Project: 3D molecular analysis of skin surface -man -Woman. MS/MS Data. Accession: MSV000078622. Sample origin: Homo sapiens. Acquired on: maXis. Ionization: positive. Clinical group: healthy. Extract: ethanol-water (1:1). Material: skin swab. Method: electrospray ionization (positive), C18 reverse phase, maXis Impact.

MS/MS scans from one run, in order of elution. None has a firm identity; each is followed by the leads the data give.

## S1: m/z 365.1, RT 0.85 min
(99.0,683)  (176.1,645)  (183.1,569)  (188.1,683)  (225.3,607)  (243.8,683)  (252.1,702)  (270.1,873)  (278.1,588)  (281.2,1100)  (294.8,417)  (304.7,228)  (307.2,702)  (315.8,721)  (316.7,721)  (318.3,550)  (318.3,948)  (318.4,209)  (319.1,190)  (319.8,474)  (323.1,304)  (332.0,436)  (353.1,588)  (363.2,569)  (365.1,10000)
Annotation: Best ion formula, uncertain: C20H22NaO5+. Another ion of the same compound would help confirm this.

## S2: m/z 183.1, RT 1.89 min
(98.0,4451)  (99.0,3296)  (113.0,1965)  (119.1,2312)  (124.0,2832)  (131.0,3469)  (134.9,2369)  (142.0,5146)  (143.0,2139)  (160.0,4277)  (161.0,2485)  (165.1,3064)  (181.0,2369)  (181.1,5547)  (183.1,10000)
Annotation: Likely inorganic or metal-containing ion. A better scan would help confirm this. (p = 0.69)

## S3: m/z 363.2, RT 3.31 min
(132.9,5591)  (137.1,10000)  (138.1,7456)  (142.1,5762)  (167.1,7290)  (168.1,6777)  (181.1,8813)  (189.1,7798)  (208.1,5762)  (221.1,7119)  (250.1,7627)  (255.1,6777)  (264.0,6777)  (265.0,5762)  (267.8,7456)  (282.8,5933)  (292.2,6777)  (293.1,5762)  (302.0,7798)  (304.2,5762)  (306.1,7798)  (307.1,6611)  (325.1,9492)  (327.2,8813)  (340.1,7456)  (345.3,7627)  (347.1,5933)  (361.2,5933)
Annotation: Best ion formula, uncertain: C20H27O6+. A better scan would help confirm this.

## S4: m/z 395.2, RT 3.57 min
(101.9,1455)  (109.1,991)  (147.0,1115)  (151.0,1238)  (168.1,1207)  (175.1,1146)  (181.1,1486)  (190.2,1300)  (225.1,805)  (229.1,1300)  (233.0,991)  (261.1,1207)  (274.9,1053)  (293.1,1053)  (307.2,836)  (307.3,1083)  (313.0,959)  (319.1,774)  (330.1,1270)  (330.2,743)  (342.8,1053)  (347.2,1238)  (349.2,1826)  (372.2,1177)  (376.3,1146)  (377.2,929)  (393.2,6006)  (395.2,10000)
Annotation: Best ion formula, uncertain: C19H32NaO7+. Another ion of the same compound would help confirm this.

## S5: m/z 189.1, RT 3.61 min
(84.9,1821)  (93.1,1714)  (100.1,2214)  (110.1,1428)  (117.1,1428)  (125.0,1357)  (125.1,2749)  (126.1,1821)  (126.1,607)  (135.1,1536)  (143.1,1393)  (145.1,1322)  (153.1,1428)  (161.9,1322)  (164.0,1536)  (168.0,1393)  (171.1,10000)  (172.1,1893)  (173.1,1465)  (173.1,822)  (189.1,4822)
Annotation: Best ion formula, uncertain: C9H17O4+.

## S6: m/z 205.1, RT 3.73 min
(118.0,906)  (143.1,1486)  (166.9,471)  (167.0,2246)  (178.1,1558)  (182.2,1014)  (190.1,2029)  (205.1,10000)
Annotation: Best ion formula, uncertain: C10H18N2NaO+. Another ion of the same compound would help confirm this.

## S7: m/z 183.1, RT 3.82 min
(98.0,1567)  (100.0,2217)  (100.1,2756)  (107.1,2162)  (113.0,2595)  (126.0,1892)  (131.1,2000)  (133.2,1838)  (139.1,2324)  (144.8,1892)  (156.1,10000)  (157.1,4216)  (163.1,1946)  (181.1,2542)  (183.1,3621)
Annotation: The ion is C10H19N2O+. A better scan would help confirm this.

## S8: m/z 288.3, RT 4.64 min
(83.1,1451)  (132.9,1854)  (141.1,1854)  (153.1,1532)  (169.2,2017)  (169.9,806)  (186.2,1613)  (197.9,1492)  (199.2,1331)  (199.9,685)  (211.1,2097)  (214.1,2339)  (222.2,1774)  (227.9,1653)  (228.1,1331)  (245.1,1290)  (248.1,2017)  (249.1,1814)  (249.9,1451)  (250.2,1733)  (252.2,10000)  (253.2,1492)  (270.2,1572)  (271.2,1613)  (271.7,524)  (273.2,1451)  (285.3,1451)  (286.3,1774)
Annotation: Best ion formula, uncertain: C16H34NO3+.

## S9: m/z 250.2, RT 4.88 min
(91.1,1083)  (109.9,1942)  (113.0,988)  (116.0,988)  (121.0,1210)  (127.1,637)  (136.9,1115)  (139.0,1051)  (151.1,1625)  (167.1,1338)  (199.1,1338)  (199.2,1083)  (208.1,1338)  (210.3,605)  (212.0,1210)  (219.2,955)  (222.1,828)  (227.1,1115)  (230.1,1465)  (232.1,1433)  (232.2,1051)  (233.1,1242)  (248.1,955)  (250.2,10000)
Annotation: Best ion formula, uncertain: C13H25NNaO2+. Another ion of the same compound would help confirm this.

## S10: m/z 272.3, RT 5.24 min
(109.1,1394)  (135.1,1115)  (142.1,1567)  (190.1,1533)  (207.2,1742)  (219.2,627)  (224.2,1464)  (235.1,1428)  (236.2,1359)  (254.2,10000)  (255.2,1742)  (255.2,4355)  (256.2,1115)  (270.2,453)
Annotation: Best ion formula, uncertain: C16H34NO2+. A better scan would help confirm this.

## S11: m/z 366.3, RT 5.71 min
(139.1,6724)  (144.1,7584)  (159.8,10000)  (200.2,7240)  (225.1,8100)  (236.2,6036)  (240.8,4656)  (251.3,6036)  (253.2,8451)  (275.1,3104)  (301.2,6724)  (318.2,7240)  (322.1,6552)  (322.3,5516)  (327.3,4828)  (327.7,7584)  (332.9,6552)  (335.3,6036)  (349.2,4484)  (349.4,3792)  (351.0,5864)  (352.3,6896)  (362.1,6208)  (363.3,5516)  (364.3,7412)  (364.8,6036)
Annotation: The ion is C20H41NNaO3+. Another ion of the same compound would help confirm this.

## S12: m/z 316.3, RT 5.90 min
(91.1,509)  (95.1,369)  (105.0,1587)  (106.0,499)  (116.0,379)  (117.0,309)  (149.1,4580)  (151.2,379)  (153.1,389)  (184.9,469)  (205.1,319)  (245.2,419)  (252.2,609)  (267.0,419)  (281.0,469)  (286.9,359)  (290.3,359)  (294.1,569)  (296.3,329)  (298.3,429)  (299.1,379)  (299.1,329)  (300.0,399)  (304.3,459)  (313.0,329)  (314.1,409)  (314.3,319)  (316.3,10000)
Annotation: Best ion formula, uncertain: C19H42NO2+. A better scan would help confirm this.

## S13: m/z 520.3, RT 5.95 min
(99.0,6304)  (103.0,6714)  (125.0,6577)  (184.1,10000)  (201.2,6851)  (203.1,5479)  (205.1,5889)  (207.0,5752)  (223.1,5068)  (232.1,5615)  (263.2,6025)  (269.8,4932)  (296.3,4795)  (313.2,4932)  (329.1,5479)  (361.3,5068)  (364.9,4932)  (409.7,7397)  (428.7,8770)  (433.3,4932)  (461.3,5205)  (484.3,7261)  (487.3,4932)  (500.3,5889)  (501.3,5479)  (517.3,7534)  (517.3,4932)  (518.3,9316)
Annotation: Best ion formula, uncertain: C26H51NO7P+. A better scan would help confirm this.

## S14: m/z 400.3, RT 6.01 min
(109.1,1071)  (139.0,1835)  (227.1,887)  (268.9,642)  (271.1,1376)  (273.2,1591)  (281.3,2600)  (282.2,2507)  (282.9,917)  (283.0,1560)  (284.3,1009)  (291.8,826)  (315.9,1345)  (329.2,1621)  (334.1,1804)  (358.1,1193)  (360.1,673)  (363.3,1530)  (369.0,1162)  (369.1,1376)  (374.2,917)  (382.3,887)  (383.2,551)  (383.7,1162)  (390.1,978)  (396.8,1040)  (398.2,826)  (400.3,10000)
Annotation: Best ion formula, uncertain: C23H46NO4+. A better scan would help confirm this.

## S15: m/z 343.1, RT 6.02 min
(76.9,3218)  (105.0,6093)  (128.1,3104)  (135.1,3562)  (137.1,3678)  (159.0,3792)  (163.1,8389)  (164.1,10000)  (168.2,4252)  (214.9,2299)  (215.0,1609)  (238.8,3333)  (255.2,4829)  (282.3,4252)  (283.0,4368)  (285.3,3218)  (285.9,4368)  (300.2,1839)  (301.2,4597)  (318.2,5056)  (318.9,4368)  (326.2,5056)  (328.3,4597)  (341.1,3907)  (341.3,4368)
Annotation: Best ion formula, uncertain: C13H24N2NaO5S+. This spectrum alone may not be enough to confirm it.

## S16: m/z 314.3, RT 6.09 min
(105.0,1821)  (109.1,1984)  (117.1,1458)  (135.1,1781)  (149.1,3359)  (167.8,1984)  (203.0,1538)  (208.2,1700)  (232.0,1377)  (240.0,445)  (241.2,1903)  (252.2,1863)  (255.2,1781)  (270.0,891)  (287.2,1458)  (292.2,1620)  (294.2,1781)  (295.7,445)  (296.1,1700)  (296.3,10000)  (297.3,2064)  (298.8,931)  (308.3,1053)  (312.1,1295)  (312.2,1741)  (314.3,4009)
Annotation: Best ion formula, uncertain: C19H40NO2+. A better scan would help confirm this.

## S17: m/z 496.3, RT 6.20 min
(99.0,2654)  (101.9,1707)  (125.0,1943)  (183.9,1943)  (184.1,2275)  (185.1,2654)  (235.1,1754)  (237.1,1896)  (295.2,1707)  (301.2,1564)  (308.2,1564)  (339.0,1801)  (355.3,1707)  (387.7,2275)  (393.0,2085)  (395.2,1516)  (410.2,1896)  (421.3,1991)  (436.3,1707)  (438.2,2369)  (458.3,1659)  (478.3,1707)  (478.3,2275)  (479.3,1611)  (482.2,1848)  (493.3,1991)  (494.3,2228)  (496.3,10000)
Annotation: Best ion formula, uncertain: C24H51NO7P+. A better scan would help confirm this.

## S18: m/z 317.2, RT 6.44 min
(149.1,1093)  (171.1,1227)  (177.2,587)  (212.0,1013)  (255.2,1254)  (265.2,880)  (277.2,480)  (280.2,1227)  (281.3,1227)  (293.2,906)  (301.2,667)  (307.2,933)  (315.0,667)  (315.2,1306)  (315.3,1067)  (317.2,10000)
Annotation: Best ion formula, uncertain: C18H30NaO3+. Another ion of the same compound would help confirm this.

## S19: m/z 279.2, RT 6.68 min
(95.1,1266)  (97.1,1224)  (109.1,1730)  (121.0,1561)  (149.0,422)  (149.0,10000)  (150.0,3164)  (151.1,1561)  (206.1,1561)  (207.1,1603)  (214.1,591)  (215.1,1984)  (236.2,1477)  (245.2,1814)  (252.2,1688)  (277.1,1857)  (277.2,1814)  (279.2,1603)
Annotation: [M+H]+ of C16H22O4; a weak lead is Dibutyl phthalate, CCCCOC(=O)c1ccccc1C(=O)OCCCC or something close to it.
